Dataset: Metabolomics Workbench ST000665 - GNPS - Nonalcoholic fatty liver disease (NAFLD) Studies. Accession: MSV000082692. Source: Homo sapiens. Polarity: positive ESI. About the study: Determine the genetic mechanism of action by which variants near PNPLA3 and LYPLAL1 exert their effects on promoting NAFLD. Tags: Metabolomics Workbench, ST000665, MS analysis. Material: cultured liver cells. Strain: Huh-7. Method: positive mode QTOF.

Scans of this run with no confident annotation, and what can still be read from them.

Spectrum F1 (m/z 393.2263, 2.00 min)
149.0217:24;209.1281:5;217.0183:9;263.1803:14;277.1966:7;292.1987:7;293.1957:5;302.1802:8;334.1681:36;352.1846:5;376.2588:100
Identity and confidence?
Tentative composition C22H33O6+. This spectrum alone may not be enough to confirm it.

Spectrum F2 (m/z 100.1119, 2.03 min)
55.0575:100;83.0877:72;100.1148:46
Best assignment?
Tentative composition C6H14N+. This spectrum alone may not be enough to confirm it.

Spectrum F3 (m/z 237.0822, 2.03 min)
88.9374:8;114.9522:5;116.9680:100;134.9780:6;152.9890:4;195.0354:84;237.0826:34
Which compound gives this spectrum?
Reads as calcium adduct ion (CaC8H21O3S+). (p = 0.93)

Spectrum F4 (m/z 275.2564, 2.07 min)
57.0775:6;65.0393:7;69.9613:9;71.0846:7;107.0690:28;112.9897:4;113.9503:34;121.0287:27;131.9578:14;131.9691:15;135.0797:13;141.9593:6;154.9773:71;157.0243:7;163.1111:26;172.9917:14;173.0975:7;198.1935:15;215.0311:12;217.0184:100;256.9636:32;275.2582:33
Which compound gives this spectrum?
Low-mass fragments fit 71.0846 C5H11+, 65.0393 C5H5+.

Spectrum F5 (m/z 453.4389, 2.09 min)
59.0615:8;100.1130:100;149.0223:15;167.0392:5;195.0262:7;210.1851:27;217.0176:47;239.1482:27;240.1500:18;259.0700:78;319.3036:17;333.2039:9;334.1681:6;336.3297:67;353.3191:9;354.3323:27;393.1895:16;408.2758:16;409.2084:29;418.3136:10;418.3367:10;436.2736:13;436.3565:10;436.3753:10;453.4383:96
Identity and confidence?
Low-mass fragments fit 100.1130 C6H14N+, 59.0615 C2H7N2+.

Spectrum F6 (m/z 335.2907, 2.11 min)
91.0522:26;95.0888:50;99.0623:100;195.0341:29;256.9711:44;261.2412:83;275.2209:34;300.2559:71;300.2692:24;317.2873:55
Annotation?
Tentative composition C22H39O2+. Another ion of the same compound would help confirm this.

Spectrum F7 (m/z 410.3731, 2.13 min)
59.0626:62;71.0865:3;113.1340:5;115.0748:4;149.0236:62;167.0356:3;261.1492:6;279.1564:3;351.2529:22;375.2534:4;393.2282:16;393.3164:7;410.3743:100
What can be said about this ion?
Low-mass fragments fit 113.1340 C8H17+, 71.0865 C5H11+.

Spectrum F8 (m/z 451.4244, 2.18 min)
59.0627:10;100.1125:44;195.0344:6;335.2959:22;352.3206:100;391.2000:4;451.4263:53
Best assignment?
Candidate ion formulas, none certain: C28H55N2O2+ 0.54. The first would be C28H54N2O2 as [M+H]+. Assuming C28H55N2O2+: fragment formulas: 352.3206 C22H42NO2+, 335.2959 C22H39O2+, 100.1125 C6H14N+.

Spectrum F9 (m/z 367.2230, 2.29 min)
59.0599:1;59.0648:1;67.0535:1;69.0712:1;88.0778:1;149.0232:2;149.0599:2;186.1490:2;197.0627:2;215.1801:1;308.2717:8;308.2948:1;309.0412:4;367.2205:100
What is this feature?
Low-mass fragments fit 69.0712 C5H9+, 59.0599 C2H7N2+.

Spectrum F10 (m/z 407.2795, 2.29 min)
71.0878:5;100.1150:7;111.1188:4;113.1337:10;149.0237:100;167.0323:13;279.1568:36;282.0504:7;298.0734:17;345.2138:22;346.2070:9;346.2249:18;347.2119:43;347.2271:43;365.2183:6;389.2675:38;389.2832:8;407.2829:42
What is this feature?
Likely formula C24H38O5 ([M+H]+, ion C24H39O5+).

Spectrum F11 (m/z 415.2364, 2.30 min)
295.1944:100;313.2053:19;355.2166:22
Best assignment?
Neutral losses: C2H4O2 to 355.2166. Candidate ion formulas, none certain: C27H31N2O2+ 0.49.

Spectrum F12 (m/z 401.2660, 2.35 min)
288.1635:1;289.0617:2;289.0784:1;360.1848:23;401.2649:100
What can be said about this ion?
Tentative composition C23H38NaO4+. Another ion of the same compound would help confirm this.

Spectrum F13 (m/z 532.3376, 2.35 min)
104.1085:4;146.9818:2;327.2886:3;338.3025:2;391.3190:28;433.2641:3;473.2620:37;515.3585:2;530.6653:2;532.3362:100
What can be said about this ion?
Neutral losses: C2H8NO4P to 391.3190. Low-mass fragments fit 104.1085 C5H14NO+. Candidate ion formulas, none certain: C25H52NNaO7P+ 0.30.

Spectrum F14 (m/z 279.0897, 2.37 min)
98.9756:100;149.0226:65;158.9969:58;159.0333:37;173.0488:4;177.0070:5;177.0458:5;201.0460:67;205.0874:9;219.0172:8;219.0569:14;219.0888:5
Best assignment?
Likely metal adduct ion. (p = 0.56)

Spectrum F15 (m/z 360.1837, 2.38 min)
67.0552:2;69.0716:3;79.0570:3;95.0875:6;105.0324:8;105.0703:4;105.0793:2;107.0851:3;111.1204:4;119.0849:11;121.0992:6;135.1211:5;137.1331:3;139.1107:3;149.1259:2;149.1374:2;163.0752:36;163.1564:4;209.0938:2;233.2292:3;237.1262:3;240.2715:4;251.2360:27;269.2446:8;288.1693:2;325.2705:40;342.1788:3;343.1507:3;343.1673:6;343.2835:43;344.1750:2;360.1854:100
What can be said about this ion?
Low-mass fragments fit 163.1564 C6H19N4O+, 137.1331 C10H17+, 105.0703 C8H9+, 67.0552 C5H7+.

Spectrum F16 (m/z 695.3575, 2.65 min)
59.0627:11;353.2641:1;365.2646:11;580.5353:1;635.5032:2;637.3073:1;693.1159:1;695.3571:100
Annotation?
Tentative composition C35H57N2O8P2+. Another ion of the same compound would help confirm this.
